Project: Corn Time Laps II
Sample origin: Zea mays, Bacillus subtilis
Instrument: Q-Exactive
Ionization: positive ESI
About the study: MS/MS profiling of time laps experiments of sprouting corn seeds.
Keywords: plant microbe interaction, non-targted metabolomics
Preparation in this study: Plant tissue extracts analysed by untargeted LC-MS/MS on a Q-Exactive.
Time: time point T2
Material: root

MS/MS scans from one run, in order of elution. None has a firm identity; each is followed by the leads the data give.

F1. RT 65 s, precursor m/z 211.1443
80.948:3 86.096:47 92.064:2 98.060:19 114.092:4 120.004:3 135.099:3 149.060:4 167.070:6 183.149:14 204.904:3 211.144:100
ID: [M+H]+ of C11H18N2O2; a weak lead is Cyclo(proline-leucine), CC(C)CC1NC(=O)C2CCCN2C1=O or something close to it. Confidence 0.53.
Chance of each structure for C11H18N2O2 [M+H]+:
  Cyclo(proline-leucine), CC(C)CC1NC(=O)C2CCCN2C1=O, p=53%
  none of these, p=47%
Peak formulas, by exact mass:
  86.096 C5H12N+ (C6H7NO2 lost)
  98.060 C5H8NO+ (C6H11NO lost)
  114.092 C6H12NO+ (C5H7NO lost)
  183.149 C10H19N2O+ (CO lost)
  211.144 C11H19N2O2+ precursor

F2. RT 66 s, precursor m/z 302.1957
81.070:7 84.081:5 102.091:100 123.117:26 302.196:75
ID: Tentatively CC1(C)CC(OC(=O)CCC(=O)O)CC(C)(C)N1CCO (C15H27NO5, [M+H]+). Confidence 0.66.
Chance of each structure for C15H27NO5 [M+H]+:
  CC1(C)CC(OC(=O)CCC(=O)O)CC(C)(C)N1CCO, p=66%
  CC1(C)CC(O)CC(C)(C)N1CCOC(=O)CCC(=O)O, p=5%
  CCON1C(C)(C)CC(OC(=O)CCC(=O)O)CC1(C)C, p=4%
  CC(O)N1C(C)(C)CC(OC(=O)CCC(=O)O)CC1(C)C, p=3%
  none of these, p=22%
Peak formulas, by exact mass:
  81.070 C6H9+
  84.081 C5H10N+
  102.091 C5H12NO+
  123.117 C9H15+ (C6H13NO5 lost)
  302.196 C15H28NO5+ precursor

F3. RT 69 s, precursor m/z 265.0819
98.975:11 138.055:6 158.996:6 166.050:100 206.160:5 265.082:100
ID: Likely formula C12H12N2O5 ([M+H]+, ion C12H13N2O5+). Confidence 0.81.
Peak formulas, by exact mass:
  138.055 C7H8NO2+ (C5H5NO3 lost)
  166.050 C8H8NO3+ (C4H5NO2 lost)
  265.082 C12H13N2O5+ precursor

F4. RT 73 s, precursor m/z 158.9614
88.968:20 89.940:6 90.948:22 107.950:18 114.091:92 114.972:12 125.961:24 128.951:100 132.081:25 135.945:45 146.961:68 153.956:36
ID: Likely inorganic or metal-containing ion. Confidence 0.80.

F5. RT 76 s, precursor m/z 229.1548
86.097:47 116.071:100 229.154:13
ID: [M+H]+ of C11H20N2O3; a weak lead is H-Ile-Pro-OH, CCC(C)C(N)C(=O)N1CCCC1C(=O)O or something close to it. Confidence 0.66.
Chance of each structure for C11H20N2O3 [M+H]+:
  H-Ile-Pro-OH, CCC(C)C(N)C(=O)N1CCCC1C(=O)O, p=40%
  Leucylproline, CC(C)CC(N)C(=O)N1CCCC1C(=O)O, p=13%
  none of these, p=47%
Peak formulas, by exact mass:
  86.097 C5H12N+ (C6H9NO3 lost)
  116.071 C5H10NO2+ (C6H11NO lost)
  229.154 C11H21N2O3+ precursor

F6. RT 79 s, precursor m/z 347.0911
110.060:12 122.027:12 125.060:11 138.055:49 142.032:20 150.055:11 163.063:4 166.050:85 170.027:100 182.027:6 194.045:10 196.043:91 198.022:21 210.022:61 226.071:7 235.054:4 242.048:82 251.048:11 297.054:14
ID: Likely formula C13H18N2O7S ([M+H]+, ion C13H19N2O7S+). Confidence 0.86.
Peak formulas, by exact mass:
  110.060 C6H8NO+
  122.027 C3H8NO2S+
  125.060 C7H9O2+
  138.055 C7H8NO2+
  142.032 C6H8NOS+
  150.055 C8H8NO2+ (C5H11NO5S lost)
  166.050 C8H8NO3+ (C5H11NO4S lost)
  170.027 C7H8NO2S+ (C6H11NO5 lost)
  182.027 C8H8NO2S+ (C5H11NO5 lost)
  194.045 C9H8NO4+ (C4H11NO3S lost)
  196.043 C9H10NO2S+ (C4H9NO5 lost)
  198.022 C8H8NO3S+ (C5H11NO4 lost)
  210.022 C9H8NO3S+ (C4H11NO4 lost)
  226.071 C10H12NO5+ (C3H7NO2S lost)
  235.054 C11H11N2O2S+ (C2H8O5 lost)
  242.048 C10H12NO4S+ (C3H7NO3 lost)
  251.048 C11H11N2O3S+ (C2H8O4 lost)
  297.054 C12H13N2O5S+ (CH6O2 lost)

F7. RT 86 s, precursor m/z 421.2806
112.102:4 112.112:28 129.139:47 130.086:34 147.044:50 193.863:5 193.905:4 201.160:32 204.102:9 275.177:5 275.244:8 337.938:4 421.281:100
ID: Likely formula C22H36N4O4 ([M+H]+, ion C22H37N4O4+). Confidence 0.88.
Peak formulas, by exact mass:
  112.112 C7H14N+
  129.139 C7H17N2+
  130.086 C6H12NO2+
  147.044 C9H7O2+
  201.160 C10H21N2O2+
  204.102 C12H14NO2+
  275.244 C13H31N4O2+ (C9H6O2 lost)
  421.281 C22H37N4O4+ precursor

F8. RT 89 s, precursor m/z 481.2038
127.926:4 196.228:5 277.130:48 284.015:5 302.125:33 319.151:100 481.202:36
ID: Neutral losses: C6H10O5 to 319.151. Candidate ion formulas, none certain: C19H33N2O12+ (score 0.34, explains 78%).

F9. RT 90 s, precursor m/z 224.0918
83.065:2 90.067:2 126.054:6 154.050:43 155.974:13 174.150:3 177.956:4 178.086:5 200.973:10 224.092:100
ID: Best ion formula, uncertain: C11H14NO4+. A better scan would help confirm this. Confidence 0.81.
Peak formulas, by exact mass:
  126.054 C6H8NO2+ (C5H6O2 lost)
  154.050 C7H8NO3+ (C4H6O lost)
  178.086 C10H12NO2+ (CH2O2 lost)
  224.092 C11H14NO4+ precursor

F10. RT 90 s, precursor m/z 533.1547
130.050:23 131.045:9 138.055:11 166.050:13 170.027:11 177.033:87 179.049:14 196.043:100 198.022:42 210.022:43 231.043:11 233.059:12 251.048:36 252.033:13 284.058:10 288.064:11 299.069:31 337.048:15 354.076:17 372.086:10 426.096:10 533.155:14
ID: Likely formula C20H28N4O11S ([M+H]+, ion C20H29N4O11S+). Class: Carboxylic acids and derivatives. Confidence 0.81.
Peak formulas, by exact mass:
  130.050 C5H8NO3+
  131.045 C4H7N2O3+
  138.055 C7H8NO2+
  166.050 C8H8NO3+
  170.027 C7H8NO2S+
  196.043 C9H10NO2S+
  198.022 C8H8NO3S+
  210.022 C9H8NO3S+
  252.033 C11H10NO4S+
  284.058 C12H14NO5S+
  288.064 C10H14N3O5S+
  299.069 C12H15N2O5S+
  337.048 C14H13N2O6S+ (C6H16N2O5 lost)
  354.076 C14H16N3O6S+ (C6H13NO5 lost)
  372.086 C14H18N3O7S+ (C6H11NO4 lost)
  426.096 C17H20N3O8S+ (C3H9NO3 lost)
  533.155 C20H29N4O11S+ precursor

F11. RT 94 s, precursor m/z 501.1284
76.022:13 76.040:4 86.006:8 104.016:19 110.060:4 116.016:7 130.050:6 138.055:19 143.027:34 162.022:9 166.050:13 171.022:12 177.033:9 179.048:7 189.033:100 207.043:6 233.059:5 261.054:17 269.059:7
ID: Best ion formula, uncertain: C19H25N4O10S+. Confidence 0.64.
Peak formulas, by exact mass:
  76.022 C2H6NS+
  76.040 C2H6NO2+
  86.006 C3H4NS+
  104.016 C3H6NOS+
  110.060 C6H8NO+
  116.016 C4H6NOS+
  130.050 C5H8NO3+
  138.055 C7H8NO2+
  143.027 C5H7N2OS+
  162.022 C5H8NO3S+
  166.050 C8H8NO3+

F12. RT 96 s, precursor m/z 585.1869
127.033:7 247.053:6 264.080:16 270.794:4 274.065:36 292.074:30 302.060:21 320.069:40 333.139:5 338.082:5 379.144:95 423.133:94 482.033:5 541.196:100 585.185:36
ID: Neutral losses: CO2 to 541.196, C6H10O5 to 423.133. Candidate ion formulas, none certain: C32H29N2O9+ (score 0.14, explains 90%).

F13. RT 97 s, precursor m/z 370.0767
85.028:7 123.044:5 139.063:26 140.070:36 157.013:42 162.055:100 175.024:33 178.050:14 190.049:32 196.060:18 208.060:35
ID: Best ion formula, uncertain: C15H16NO10+. A better scan would help confirm this. Confidence 0.88.
Peak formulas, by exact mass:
  85.028 C4H5O2+
  123.044 C7H7O2+
  139.063 C7H9NO2+•
  140.070 C7H10NO2+
  157.013 C6H5O5+
  162.055 C9H8NO2+
  175.024 C6H7O6+ (C9H9NO4 lost)
  178.050 C9H8NO3+ (C6H8O7 lost)
  190.049 C10H8NO3+ (C5H8O7 lost)
  196.060 C9H10NO4+ (C6H6O6 lost)
  208.060 C10H10NO4+ (C5H6O6 lost)

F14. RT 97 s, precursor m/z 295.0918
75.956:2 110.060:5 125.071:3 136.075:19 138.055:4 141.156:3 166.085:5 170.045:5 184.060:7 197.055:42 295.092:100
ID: Ion formula C13H15N2O6+; adduct and structure open. A better scan would help confirm this. Confidence 0.90.
Peak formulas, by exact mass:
  110.060 C6H8NO+ (C7H7NO5 lost)
  125.071 C6H9N2O+ (C7H6O5 lost)
  136.075 C8H10NO+ (C5H5NO5 lost)
  138.055 C7H8NO2+ (C6H7NO4 lost)
  166.085 C9H12NO2+ (C4H3NO4 lost)
  170.045 C7H8NO4+ (C6H7NO2 lost)
  184.060 C8H10NO4+ (C5H5NO2 lost)
  197.055 C8H9N2O4+ (C5H6O2 lost)
  295.092 C13H15N2O6+ precursor

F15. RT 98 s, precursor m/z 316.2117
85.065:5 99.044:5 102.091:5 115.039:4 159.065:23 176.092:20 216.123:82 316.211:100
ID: Tentatively COC(=O)CCC(=O)OCCN1C(C)(C)CC(O)CC1(C)C (C16H29NO5, [M+H]+). Confidence 0.66.
Chance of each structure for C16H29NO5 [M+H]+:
  COC(=O)CCC(=O)OCCN1C(C)(C)CC(O)CC1(C)C, p=66%
  C=C(CC(=O)OC)OOCCN1C(C)(C)CC(O)CC1(C)C, p=6%
  COC(=O)CCC(=O)OCCN1C(C)(C)CCC(O)C1(C)C, p=3%
  none of these, p=25%
Peak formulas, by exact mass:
  85.065 C5H9O+
  99.044 C5H7O2+
  102.091 C5H12NO+
  115.039 C5H7O3+
  159.065 C7H11O4+ (C9H19NO lost)
  176.092 C7H14NO4+ (C9H16O lost)
  216.123 C10H18NO4+ (C6H12O lost)
  316.211 C16H30NO5+ precursor

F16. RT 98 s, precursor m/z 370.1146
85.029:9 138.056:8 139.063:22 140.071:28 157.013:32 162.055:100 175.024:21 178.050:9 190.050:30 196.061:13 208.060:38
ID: Likely formula C16H19NO9 ([M+H]+, ion C16H20NO9+). Confidence 0.76.
Peak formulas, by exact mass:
  85.029 C4H5O2+
  138.056 C7H8NO2+
  139.063 C7H9NO2+•
  140.071 C7H10NO2+
  157.013 C6H5O5+
  162.055 C9H8NO2+
  175.024 C6H7O6+ (C10H13NO3 lost)
  178.050 C9H8NO3+ (C7H12O6 lost)
  190.050 C10H8NO3+ (C6H12O6 lost)
  196.061 C9H10NO4+ (C7H10O5 lost)
  208.060 C10H10NO4+ (C6H10O5 lost)

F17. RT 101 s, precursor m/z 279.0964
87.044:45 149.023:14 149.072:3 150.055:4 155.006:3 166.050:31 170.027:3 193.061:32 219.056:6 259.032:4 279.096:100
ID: Fragments with one fitting formula: 87.044 C4H7O2+. Candidate ion formulas, none certain: C13H15N2O5+ (score 0.16, explains 71%).

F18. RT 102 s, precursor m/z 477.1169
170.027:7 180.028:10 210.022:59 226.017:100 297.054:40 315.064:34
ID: Likely formula C18H24N2O11S ([M+H]+, ion C18H25N2O11S+). Confidence 0.74.
Peak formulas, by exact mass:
  170.027 C7H8NO2S+
  210.022 C9H8NO3S+
  226.017 C9H8NO4S+
  297.054 C12H13N2O5S+ (C6H12O6 lost)
  315.064 C12H15N2O6S+ (C6H10O5 lost)

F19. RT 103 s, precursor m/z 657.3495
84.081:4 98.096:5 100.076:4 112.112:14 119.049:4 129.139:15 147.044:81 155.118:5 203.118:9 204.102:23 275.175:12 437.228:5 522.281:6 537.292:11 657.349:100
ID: Best ion formula, uncertain: C34H49N4O9+. Confidence 0.74.
Chance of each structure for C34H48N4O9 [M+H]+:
  O=C1CC(c2ccc(O)cc2)NCCCNCCCCN(C(=O)C=Cc2ccc(OC3OC(CO)C(O)C(O)C3O)cc2)CCCN1 (in silico), p=11%
  O=C1CC(c2ccc(OC3OC(CO)C(O)C(O)C3O)cc2)NCCCNCCCCN(C(=O)C=Cc2ccc(O)cc2)CCCN1 (in silico), p=3%
  none of these, p=86%
Peak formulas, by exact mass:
  84.081 C5H10N+
  98.096 C6H12N+
  100.076 C5H10NO+
  112.112 C7H14N+
  119.049 C8H7O+
  129.139 C7H17N2+
  147.044 C9H7O2+
  155.118 C8H15N2O+
  203.118 C12H15N2O+
  204.102 C12H14NO2+
  275.175 C16H23N2O2+
  437.228 C22H33N2O7+
  522.281 C26H40N3O8+ (C8H9NO lost)
  537.292 C26H41N4O8+ (C8H8O lost)
  657.349 C34H49N4O9+ precursor

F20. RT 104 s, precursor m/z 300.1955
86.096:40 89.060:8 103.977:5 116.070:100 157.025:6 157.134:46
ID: Fragments with one fitting formula: 116.070 C5H10NO2+, 89.060 C4H9O2+, 86.096 C5H12N+.

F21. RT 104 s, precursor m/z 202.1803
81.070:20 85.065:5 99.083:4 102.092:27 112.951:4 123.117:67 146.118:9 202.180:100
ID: Likely 4-Hydroxy-1-(2-hydroxyethyl)-2,2,6,6-tetramethylpiperidine, CC1(C)CC(O)CC(C)(C)N1CCO (C11H23NO2, [M+H]+). Confidence 0.79.
Chance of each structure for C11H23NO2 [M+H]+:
  4-Hydroxy-1-(2-hydroxyethyl)-2,2,6,6-tetramethylpiperidine, CC1(C)CC(O)CC(C)(C)N1CCO, p=79%
  1-(1-hydroxyethyl)-2,2,6,6-tetramethylpiperidin-4-ol, CC(O)N1C(C)(C)CC(O)CC1(C)C, p=5%
  none of these, p=16%
Peak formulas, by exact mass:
  81.070 C6H9+ (C5H15NO2 lost)
  85.065 C5H9O+ (C6H15NO lost)
  102.092 C5H12NO+ (C6H12O lost)
  123.117 C9H15+ (C2H9NO2 lost)
  146.118 C7H16NO2+ (C4H8 lost)
  202.180 C11H24NO2+ precursor

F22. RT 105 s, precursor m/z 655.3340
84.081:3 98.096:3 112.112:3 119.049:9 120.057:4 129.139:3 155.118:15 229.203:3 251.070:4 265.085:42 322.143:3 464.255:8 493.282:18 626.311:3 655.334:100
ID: Likely formula C34H46N4O9 ([M+H]+, ion C34H47N4O9+). Confidence 0.88.
Peak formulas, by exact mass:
  84.081 C5H10N+
  98.096 C6H12N+
  112.112 C7H14N+
  119.049 C8H7O+
  129.139 C7H17N2+
  155.118 C8H15N2O+
  229.203 C11H25N4O+
  251.070 C16H11O3+
  322.143 C20H20NO3+
  464.255 C27H34N3O4+ (C7H13NO5 lost)
  493.282 C28H37N4O4+ (C6H10O5 lost)
  655.334 C34H47N4O9+ precursor
